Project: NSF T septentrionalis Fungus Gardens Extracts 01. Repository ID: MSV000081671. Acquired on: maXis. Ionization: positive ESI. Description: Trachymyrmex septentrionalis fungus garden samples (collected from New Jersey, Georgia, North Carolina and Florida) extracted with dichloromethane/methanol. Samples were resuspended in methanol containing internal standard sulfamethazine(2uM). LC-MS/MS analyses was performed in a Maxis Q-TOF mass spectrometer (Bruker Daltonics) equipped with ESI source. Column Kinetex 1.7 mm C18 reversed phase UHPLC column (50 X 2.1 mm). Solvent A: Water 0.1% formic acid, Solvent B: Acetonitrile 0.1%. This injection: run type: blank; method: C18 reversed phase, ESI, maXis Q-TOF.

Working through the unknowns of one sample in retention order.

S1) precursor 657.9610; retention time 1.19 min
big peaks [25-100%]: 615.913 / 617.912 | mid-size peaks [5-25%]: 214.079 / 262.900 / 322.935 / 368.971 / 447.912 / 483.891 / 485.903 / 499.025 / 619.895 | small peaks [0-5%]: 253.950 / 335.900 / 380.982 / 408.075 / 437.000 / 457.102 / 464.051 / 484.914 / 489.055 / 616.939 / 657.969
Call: Likely inorganic or metal-containing ion. Confidence 0.65.

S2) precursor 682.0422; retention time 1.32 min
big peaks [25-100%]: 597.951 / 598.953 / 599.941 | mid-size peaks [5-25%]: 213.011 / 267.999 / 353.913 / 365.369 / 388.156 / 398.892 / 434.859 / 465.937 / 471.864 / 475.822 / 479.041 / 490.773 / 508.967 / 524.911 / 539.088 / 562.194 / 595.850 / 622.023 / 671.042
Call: Likely inorganic or metal-containing ion. Confidence 0.65.

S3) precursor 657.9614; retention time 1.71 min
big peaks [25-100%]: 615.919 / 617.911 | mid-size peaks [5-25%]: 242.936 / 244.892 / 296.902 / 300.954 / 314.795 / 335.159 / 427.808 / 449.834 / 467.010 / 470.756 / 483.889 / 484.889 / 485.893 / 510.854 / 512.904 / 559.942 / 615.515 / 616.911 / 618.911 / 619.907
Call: Likely inorganic or metal-containing ion. Confidence 0.65.

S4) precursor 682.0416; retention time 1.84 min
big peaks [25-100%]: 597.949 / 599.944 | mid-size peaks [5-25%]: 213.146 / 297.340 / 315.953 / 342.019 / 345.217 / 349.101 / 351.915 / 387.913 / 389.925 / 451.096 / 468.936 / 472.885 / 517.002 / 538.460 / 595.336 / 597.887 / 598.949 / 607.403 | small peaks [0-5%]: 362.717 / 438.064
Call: Likely inorganic or metal-containing ion. Confidence 0.65.

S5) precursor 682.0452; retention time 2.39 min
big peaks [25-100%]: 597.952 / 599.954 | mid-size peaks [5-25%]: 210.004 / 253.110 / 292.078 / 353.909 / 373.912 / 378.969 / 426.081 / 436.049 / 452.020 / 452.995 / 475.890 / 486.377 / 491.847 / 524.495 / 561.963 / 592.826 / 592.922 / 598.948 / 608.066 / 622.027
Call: Likely inorganic or metal-containing ion. Confidence 0.65.

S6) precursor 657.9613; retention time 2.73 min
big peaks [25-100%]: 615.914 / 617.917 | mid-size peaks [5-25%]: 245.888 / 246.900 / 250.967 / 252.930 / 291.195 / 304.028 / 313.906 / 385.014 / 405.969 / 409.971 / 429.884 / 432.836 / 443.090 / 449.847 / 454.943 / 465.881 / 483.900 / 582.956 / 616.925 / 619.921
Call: Likely inorganic or metal-containing ion. Confidence 0.65.

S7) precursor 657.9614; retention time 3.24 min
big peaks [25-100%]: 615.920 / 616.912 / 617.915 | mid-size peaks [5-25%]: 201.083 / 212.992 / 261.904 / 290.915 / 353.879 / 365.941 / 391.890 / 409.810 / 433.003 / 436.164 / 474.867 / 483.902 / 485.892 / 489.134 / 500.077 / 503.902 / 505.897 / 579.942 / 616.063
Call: Likely inorganic or metal-containing ion. Confidence 0.65.

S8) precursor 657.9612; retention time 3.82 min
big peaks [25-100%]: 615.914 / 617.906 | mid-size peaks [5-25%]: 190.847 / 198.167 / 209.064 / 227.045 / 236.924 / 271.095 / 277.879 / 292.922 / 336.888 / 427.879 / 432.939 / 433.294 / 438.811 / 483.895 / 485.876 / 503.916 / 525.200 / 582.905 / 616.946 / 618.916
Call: Likely inorganic or metal-containing ion. Confidence 0.65.

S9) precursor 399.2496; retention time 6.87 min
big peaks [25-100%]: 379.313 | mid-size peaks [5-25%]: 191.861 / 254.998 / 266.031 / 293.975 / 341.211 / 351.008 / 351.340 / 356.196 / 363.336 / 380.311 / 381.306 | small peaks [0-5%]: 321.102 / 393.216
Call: Tentative composition C18H40O7P+. A better scan would help confirm this. Much of the strong signal is not assigned to this ion.

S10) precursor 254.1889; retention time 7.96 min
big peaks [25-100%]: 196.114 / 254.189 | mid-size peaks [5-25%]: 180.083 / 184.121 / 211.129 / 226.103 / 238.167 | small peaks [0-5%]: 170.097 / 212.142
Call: Mass differences fit C3H6 to 212.142.

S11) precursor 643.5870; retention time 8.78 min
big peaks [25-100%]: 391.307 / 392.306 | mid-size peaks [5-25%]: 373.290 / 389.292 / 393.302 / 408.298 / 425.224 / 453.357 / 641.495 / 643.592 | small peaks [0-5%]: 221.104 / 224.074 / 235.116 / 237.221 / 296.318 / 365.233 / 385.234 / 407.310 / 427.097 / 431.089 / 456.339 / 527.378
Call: Tentative composition C39H79O6+. Confidence 0.57.
Peak assignments: 391.307 = C21H43O6+; 643.592 = C39H79O6+ precursor

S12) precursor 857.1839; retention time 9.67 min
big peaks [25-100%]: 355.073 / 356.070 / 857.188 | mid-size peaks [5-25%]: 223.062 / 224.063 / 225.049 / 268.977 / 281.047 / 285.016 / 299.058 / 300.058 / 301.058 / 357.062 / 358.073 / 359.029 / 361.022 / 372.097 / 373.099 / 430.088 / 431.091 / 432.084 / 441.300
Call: Likely siloxane background ion. Confidence 0.95.

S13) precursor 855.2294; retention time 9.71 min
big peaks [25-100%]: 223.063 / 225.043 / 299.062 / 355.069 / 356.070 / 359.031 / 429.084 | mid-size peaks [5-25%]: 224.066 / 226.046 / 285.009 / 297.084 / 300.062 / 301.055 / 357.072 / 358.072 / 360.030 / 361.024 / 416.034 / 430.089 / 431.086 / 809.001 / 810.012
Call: Likely siloxane background ion. Confidence 0.95.

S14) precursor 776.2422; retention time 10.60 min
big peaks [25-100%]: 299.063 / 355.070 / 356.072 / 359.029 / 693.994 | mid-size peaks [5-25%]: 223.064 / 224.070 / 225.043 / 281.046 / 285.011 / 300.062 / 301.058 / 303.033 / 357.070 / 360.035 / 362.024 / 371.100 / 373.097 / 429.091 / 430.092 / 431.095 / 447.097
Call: Likely siloxane background ion. Confidence 0.95.

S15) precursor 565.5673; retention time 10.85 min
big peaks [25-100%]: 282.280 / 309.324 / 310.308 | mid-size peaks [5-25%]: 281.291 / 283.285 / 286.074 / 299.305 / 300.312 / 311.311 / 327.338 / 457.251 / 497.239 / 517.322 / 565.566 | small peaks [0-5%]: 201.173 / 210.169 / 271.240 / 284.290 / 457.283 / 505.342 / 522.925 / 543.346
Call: The ion is C36H73N2O2+. A better scan would help confirm this.

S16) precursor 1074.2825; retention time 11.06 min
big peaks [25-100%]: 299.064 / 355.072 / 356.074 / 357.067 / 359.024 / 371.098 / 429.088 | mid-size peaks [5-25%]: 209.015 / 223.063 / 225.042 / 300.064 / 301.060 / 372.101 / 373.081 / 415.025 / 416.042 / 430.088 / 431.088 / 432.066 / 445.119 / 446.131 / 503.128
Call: Likely siloxane background ion. Confidence 0.95.

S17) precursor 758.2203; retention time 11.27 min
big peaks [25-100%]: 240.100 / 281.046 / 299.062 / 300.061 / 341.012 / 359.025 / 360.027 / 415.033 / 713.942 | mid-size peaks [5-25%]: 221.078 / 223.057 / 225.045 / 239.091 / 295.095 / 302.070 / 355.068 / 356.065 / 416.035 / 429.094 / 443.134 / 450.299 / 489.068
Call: Likely siloxane background ion. A better scan would help confirm this. Confidence 0.93.

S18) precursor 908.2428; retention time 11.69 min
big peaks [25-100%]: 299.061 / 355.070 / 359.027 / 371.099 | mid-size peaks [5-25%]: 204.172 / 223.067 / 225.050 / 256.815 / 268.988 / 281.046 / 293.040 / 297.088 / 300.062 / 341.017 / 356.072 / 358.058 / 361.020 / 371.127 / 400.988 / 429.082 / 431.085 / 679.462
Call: Likely siloxane background ion. A better scan would help confirm this. Confidence 0.90.

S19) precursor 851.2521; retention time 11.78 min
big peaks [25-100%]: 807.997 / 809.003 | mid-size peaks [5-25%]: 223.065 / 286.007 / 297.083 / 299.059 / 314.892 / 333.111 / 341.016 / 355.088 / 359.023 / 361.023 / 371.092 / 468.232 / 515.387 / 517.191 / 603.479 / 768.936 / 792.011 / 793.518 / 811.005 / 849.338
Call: Tentative composition C44H44NaO16+. Much of the strong signal is not assigned to this ion.

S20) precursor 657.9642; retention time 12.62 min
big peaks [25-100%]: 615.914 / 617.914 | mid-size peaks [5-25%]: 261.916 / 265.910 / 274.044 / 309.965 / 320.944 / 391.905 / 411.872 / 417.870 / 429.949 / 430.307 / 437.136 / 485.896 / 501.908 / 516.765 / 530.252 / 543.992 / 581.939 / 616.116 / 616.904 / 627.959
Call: Likely inorganic or metal-containing ion. Confidence 0.65.

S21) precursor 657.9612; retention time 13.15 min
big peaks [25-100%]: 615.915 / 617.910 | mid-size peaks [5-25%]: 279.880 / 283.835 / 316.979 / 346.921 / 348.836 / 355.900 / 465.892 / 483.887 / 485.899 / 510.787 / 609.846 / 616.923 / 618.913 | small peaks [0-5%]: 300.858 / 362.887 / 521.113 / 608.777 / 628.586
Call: Likely inorganic or metal-containing ion. Confidence 0.65.

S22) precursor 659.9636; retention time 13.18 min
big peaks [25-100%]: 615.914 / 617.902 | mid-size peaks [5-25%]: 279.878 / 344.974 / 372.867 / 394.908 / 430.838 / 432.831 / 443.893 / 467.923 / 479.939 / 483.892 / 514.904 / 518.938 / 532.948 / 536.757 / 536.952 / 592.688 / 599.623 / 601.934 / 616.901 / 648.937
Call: Likely inorganic or metal-containing ion. Confidence 0.65.
